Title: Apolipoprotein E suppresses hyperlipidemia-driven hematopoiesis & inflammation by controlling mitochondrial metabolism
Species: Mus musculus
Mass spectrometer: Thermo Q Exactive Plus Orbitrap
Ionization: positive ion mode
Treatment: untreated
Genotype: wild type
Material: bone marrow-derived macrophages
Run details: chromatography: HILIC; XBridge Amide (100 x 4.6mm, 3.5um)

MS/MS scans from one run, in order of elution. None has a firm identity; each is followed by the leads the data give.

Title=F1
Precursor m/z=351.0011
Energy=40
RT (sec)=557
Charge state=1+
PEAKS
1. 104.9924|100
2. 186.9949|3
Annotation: Reads as salt cluster ion (C8H12O8Na5+).

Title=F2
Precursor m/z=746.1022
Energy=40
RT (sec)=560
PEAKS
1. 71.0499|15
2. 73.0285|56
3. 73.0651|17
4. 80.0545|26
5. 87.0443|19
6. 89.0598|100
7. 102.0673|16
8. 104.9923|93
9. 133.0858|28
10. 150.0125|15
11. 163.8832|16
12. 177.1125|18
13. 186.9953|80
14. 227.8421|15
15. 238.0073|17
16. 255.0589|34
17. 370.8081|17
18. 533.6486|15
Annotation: Fragments with one fitting formula: 89.0598 C4H9O2+, 87.0443 C4H7O2+, 73.0651 C4H9O+, 73.0285 C3H5O2+, 71.0499 C4H7O+. No confident formula. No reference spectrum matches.

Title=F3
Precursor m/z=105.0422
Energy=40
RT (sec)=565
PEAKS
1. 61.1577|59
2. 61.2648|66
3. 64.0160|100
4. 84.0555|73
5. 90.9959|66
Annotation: Tentative composition C4H6N2Na+. Some main peaks are unassigned, so the spectrum may be mixed. The spectrum may be mixed.
